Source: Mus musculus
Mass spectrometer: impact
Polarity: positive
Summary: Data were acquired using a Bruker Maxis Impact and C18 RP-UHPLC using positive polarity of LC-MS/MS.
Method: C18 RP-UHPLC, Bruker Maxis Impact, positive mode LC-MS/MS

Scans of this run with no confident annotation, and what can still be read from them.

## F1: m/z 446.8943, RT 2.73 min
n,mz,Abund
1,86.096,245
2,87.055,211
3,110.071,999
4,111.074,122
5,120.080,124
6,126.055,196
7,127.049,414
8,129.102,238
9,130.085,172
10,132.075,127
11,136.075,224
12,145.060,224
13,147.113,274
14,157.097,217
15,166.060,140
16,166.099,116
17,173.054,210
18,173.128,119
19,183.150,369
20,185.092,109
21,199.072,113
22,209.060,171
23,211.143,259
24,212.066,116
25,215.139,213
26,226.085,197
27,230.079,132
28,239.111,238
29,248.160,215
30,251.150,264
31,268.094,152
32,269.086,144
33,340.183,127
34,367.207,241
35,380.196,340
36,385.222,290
Low-mass fragments fit 173.128 C8H17N2O2+, 157.097 C7H13N2O2+, 147.113 C6H15N2O2+, 145.060 C5H9N2O3+, 126.055 C6H8NO2+, 110.071 C5H8N3+, 87.055 C3H7N2O+, 86.096 C5H12N+. Possible markers: 110.071 (histidine immonium), 86.096 (leucine or isoleucine immonium).

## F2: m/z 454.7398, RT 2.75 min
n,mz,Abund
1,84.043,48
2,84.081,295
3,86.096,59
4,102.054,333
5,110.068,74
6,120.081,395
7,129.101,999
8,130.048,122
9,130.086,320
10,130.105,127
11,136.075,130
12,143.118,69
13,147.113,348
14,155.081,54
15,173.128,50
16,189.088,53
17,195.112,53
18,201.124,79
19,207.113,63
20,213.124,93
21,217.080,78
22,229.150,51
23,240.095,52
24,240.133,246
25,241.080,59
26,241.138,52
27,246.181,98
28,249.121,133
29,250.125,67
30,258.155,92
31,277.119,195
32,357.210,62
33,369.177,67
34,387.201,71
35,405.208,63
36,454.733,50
Low-mass fragments fit 155.081 C7H11N2O2+, 147.113 C6H15N2O2+, 143.118 C7H15N2O+, 136.075 C8H10NO+, 130.086 C6H12NO2+, 86.096 C5H12N+, 84.081 C5H10N+. Possible markers: 84.081 (lysine or pipecolate immonium).

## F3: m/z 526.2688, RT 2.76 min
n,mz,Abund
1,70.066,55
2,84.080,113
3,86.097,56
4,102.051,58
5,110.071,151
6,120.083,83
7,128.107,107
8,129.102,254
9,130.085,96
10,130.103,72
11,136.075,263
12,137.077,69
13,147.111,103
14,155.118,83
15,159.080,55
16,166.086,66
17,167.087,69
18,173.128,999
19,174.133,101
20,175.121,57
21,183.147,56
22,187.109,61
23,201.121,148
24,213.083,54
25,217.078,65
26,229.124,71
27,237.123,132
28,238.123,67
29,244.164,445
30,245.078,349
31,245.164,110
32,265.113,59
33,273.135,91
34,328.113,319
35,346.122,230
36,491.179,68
Low-mass fragments fit 173.128 C8H17N2O2+, 166.086 C9H12NO2+, 155.118 C8H15N2O+, 128.107 C7H14NO+, 110.071 C5H8N3+. Possible markers: 110.071 (histidine immonium).

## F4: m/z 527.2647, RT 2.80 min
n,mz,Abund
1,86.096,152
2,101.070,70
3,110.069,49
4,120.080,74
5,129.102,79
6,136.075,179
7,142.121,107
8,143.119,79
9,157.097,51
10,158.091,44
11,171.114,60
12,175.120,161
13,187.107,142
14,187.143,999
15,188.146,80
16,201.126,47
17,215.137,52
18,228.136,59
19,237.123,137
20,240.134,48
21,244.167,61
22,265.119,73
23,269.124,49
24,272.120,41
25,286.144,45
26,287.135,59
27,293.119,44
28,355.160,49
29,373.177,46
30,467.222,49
Low-mass fragments fit 157.097 C7H13N2O2+, 136.075 C8H10NO+, 86.096 C5H12N+. Possible markers: 136.075 (tyrosine immonium), 86.096 (leucine or isoleucine immonium).

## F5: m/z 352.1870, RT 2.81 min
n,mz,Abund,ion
1,70.066,46,
2,86.097,93,C5H12N+
3,91.055,73,C7H7+
4,119.049,93,C8H7O+
5,120.081,156,
6,129.102,123,
7,132.102,54,C6H14NO2+
8,136.075,999,C8H10NO+
9,137.081,87,
10,143.117,67,C7H15N2O+
11,147.045,41,
12,148.075,41,C9H10NO+
13,158.091,43,
14,175.118,108,
15,183.151,56,
16,193.095,63,
17,249.162,46,
18,321.156,56,
19,338.185,51,
[M+H]+ of C17H25N3O5; a weak lead is Tyr-Gly-Leu, CC(C)CC(NC(=O)CNC(=O)C(N)Cc1ccc(O)cc1)C(=O)O or something close to it. Confidence 0.52.
Possible structures for C17H25N3O5 [M+H]+ (probability): Tyr-Gly-Leu, CC(C)CC(NC(=O)CNC(=O)C(N)Cc1ccc(O)cc1)C(=O)O 0.23; Tyr-Gly-Ile, CCC(C)C(NC(=O)CNC(=O)C(N)Cc1ccc(O)cc1)C(=O)O 0.07; none of these 0.70

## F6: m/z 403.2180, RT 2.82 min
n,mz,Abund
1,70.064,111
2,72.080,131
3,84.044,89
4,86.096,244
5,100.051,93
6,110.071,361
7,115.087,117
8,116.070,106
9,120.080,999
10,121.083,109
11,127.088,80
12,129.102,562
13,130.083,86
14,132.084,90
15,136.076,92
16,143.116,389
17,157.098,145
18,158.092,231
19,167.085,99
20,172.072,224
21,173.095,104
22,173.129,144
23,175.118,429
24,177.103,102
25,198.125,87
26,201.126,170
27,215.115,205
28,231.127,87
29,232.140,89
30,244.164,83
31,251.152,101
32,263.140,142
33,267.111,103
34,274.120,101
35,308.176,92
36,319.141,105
Low-mass fragments fit 172.072 C6H10N3O3+, 158.092 C6H12N3O2+, 115.087 C5H11N2O+, 110.071 C5H8N3+, 100.051 C3H6N3O+, 86.096 C5H12N+, 84.044 C4H6NO+. Possible markers: 110.071 (histidine immonium), 86.096 (leucine or isoleucine immonium).

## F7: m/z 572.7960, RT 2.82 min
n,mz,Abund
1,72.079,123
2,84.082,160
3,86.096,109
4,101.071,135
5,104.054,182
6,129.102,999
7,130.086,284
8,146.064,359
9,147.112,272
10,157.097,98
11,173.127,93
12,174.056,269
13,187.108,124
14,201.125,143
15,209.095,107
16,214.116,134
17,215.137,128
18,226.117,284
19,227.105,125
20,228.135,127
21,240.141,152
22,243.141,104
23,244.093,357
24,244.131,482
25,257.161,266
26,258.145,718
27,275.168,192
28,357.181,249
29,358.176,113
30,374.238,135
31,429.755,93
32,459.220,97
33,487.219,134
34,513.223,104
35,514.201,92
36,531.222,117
Low-mass fragments fit 157.097 C7H13N2O2+, 147.112 C6H15N2O2+, 130.086 C6H12NO2+, 101.071 C4H9N2O+, 86.096 C5H12N+.

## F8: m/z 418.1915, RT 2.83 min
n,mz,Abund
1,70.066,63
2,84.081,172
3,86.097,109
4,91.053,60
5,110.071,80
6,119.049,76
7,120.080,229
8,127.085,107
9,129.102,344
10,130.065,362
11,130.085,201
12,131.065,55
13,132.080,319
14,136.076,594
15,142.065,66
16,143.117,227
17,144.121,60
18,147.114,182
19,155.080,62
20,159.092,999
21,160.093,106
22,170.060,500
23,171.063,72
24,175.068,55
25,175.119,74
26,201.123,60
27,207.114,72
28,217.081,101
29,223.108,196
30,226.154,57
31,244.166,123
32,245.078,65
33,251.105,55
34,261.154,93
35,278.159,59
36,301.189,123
Low-mass fragments fit 142.065 C10H8N+, 132.080 C9H10N+, 130.065 C9H8N+, 110.071 C5H8N3+, 84.081 C5H10N+, 70.066 C4H8N+. Possible markers: 130.065 (indole methylene), 84.081 (lysine or pipecolate immonium).

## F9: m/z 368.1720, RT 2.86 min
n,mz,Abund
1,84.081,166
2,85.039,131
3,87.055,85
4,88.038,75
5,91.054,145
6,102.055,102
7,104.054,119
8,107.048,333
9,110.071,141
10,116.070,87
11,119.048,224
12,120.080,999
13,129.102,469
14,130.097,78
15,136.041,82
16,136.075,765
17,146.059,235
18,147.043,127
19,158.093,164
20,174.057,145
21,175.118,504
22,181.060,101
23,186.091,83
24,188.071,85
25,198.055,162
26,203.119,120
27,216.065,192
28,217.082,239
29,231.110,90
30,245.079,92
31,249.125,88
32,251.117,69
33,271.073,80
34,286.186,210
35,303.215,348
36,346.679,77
Low-mass fragments fit 146.059 C9H8NO+, 136.075 C8H10NO+, 130.097 C5H12N3O+, 116.070 C5H10NO2+, 110.071 C5H8N3+, 102.055 C4H8NO2+, 91.054 C7H7+, 87.055 C3H7N2O+, 84.081 C5H10N+. Possible markers: 136.075 (tyrosine immonium), 84.081 (lysine or pipecolate immonium). Formula candidates: C19H22N5O3+ 0.42.

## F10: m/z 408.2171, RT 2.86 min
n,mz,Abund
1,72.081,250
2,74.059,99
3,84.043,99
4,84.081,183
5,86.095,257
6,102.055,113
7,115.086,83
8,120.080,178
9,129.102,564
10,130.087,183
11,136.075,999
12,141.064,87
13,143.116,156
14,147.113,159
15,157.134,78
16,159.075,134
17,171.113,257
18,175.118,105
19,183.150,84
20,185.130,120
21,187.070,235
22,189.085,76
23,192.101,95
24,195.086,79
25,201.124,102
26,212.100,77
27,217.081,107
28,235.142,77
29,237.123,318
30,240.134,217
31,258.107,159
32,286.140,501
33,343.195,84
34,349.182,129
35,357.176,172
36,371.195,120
Low-mass fragments fit 171.113 C8H15N2O2+, 136.075 C8H10NO+, 115.086 C5H11N2O+, 102.055 C4H8NO2+, 84.081 C5H10N+, 72.081 C4H10N+. Possible markers: 136.075 (tyrosine immonium), 84.081 (lysine or pipecolate immonium).

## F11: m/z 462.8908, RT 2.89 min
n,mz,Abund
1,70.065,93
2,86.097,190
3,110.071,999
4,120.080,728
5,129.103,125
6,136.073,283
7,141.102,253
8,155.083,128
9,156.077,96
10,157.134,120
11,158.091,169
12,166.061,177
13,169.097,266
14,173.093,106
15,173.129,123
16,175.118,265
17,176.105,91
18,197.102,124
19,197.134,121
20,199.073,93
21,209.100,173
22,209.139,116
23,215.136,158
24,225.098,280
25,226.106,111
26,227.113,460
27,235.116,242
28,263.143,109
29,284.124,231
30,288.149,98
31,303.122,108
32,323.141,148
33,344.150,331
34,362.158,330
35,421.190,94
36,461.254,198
Low-mass fragments fit 169.097 C8H13N2O2+, 141.102 C7H13N2O+, 110.071 C5H8N3+, 70.065 C4H8N+. Possible markers: 110.071 (histidine immonium).

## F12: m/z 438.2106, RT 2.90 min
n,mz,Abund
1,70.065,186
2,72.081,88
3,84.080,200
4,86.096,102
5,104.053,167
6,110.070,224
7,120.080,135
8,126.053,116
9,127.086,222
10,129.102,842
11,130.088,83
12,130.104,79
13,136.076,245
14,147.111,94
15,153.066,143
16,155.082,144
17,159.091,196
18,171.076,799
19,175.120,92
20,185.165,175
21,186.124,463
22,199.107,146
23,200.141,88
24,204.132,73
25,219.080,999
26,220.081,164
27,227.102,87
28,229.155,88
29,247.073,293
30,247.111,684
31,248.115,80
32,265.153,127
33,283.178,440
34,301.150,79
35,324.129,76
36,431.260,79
Ion formula C20H33NNaO8+; adduct and structure open. Another ion of the same compound would help confirm this. Much of the strong signal is not assigned to this ion.

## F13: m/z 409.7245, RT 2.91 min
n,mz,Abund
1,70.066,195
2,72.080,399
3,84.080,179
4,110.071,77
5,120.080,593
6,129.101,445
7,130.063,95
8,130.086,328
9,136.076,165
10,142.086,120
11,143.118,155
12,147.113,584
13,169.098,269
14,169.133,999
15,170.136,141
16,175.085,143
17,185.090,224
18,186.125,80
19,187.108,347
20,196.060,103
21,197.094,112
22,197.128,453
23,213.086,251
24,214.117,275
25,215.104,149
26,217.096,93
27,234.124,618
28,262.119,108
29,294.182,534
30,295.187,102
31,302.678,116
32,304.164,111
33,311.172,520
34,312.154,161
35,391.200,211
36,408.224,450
Low-mass fragments fit 169.133 C9H17N2O+, 147.113 C6H15N2O2+, 143.118 C7H15N2O+, 142.086 C7H12NO2+, 136.076 C8H10NO+, 130.086 C6H12NO2+, 110.071 C5H8N3+, 84.080 C5H10N+, 72.080 C4H10N+. Possible markers: 136.076 (tyrosine immonium), 84.080 (lysine or pipecolate immonium).

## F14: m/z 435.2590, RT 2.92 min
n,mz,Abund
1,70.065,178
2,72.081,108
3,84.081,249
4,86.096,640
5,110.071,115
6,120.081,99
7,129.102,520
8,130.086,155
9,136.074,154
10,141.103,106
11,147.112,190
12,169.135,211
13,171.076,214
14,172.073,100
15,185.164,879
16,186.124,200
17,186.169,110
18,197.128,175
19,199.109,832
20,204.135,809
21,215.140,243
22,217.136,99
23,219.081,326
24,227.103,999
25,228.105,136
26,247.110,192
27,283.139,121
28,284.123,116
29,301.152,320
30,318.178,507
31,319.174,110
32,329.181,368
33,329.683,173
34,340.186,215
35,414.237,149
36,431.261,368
Low-mass fragments fit 171.076 C7H11N2O3+, 130.086 C6H12NO2+, 110.071 C5H8N3+, 86.096 C5H12N+, 84.081 C5H10N+, 70.065 C4H8N+. Possible markers: 86.096 (leucine or isoleucine immonium), 84.081 (lysine or pipecolate immonium), 70.065 (proline immonium).

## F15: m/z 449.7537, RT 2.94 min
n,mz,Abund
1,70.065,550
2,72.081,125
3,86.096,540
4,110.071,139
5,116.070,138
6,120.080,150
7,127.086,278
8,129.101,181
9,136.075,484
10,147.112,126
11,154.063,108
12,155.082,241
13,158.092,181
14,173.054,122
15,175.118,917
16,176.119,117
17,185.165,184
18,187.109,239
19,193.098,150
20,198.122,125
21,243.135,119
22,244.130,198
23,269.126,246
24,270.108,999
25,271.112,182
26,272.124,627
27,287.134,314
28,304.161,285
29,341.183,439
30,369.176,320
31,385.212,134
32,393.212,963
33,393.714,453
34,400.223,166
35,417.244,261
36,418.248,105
Low-mass fragments fit 158.092 C6H12N3O2+, 155.082 C7H11N2O2+, 110.071 C5H8N3+, 86.096 C5H12N+, 70.065 C4H8N+. Possible markers: 86.096 (leucine or isoleucine immonium), 70.065 (proline immonium).

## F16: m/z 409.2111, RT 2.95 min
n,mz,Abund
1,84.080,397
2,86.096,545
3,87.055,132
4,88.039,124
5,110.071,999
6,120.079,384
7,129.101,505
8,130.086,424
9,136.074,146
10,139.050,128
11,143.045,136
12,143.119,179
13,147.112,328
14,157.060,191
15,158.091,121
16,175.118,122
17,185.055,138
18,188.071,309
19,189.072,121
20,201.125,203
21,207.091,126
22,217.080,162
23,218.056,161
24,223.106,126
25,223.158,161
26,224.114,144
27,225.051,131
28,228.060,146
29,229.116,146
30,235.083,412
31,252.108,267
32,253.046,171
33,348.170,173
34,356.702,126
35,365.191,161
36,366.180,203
Low-mass fragments fit 143.045 C5H7N2O3+, 139.050 C6H7N2O2+, 130.086 C6H12NO2+, 110.071 C5H8N3+, 88.039 C3H6NO2+, 87.055 C3H7N2O+, 86.096 C5H12N+, 84.080 C5H10N+. Possible markers: 110.071 (histidine immonium), 86.096 (leucine or isoleucine immonium), 84.080 (lysine or pipecolate immonium).
